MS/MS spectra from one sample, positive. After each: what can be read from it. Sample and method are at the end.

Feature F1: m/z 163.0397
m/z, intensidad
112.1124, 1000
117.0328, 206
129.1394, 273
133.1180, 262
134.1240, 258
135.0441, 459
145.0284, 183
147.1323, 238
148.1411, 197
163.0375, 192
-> The ion is C9H7O3+. May be an in-source fragment. Much of the strong signal is not assigned to this ion. Eluted at 2.0 min.

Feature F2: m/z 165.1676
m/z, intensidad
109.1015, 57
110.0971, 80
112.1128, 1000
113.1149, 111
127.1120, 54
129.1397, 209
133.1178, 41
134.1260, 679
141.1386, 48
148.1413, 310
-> Precursor loses NH3 to 148.1413, CH5N to 134.1260. No confident formula. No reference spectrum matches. Eluted at 2.1 min.

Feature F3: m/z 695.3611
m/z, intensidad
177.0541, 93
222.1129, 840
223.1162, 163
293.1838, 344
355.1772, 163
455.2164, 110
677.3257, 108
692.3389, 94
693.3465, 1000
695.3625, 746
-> Ion C37H51N4O9+, likely [M+H]+ of C37H50N4O9; structure open. Confidence 0.91. Eluted at 2.5 min.
Annotated peaks: 177.0541: C10H9O3+; 222.1129: C12H16NO3+; 695.3625: C37H51N4O9+ precursor
Candidates for C37H50N4O9 [M+H]+, with the chance of each: O=C(CCc1ccc(O)c(O)c1)NCCCNCCCCN(CCCNC(=O)CCc1ccc(O)c(O)c1)C(=O)CCc1ccc(O)c(O)c1 (in silico) (0.18); NCCCN(CCCCN(CCCNC(=O)CCc1ccc(O)c(O)c1)C(=O)CCc1ccc(O)c(O)c1)C(=O)CCc1ccc(O)c(O)c1 (0.17); NCCCNCCCCNCCC(C(=O)CCc1ccc(O)c(O)c1)N(C(=O)CCc1ccc(O)c(O)c1)C(=O)CCc1ccc(O)c(O)c1 (0.05); something else (0.60)

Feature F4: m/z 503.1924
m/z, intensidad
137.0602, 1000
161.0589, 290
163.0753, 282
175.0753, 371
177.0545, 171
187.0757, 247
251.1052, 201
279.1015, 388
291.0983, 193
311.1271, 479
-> [M+H-H2O]+ of C26H32O11; a weak lead is Dehydrodiconiferyl alcohol 4-O-beta-D-glucopyranoside, COc1cc(C2Oc3c(OC)cc(C=CCO)cc3C2CO)ccc1OC1OC(CO)C(O)C(O)C1O or something close to it. Likely class: 2-arylbenzofuran flavonoids. Confidence 0.62. Eluted at 2.6 min.
Annotated peaks: 137.0602: C8H9O2+; 163.0753: C10H11O2+; 175.0753: C11H11O2+; 177.0545: C10H9O3+; 187.0757: C12H11O2+; 279.1015: C18H15O3+; 311.1271: C19H19O4+
Candidates for C26H32O11 [M+H-H2O]+, with the chance of each: Dehydrodiconiferyl alcohol 4-O-beta-D-glucopyranoside, COc1cc(C2Oc3c(OC)cc(C=CCO)cc3C2CO)ccc1OC1OC(CO)C(O)C(O)C1O (0.62); COc1cc(C2Oc3c(OC)cc(C=CCOC4OC(CO)C(O)C(O)C4O)cc3C2CO)ccc1O (0.04); something else (0.34)

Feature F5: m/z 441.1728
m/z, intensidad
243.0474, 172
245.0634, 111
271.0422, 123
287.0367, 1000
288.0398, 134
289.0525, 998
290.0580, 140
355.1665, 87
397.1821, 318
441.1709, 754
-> No confident formula. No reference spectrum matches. Eluted at 2.8 min.

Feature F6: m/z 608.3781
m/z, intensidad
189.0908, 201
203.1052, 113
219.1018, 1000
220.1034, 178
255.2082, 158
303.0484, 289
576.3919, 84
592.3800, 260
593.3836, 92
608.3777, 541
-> No confident formula. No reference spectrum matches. Eluted at 3.1 min.

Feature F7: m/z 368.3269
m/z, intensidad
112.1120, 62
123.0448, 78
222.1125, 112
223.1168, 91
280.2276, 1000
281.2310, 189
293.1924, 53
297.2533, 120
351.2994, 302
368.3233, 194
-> By mass alone: 123.0448 C7H7O2+, 112.1120 C7H14N+. No confident formula. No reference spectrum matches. Eluted at 3.1 min.

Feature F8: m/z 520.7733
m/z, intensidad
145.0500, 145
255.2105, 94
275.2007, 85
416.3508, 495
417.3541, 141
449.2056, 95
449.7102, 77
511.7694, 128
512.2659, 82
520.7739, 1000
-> No confident formula. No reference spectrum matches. Eluted at 3.7 min.

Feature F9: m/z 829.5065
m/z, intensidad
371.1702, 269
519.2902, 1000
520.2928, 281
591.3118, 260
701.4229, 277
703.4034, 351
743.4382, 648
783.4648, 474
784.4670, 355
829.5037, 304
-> Precursor loses C2H6O to 783.4648. No confident formula. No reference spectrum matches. Eluted at 7.8 min.

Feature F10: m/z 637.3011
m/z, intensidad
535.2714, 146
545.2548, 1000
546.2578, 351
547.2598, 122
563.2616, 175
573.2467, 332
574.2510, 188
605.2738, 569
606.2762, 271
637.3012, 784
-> Ion C37H41N4O6+, likely [M+H]+ of C37H40N4O6; structure open. Eluted at 8.3 min.

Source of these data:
Sample origin: Solanum lycopersicum
MS platform: maXis
Preparation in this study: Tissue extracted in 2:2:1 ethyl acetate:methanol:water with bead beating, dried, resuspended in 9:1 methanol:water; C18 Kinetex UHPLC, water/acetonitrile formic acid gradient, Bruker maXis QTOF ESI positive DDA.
Method: maXis QTOF, C18, positive mode
Material: leaf
Project: 3D Nightshade MaXis
Keywords: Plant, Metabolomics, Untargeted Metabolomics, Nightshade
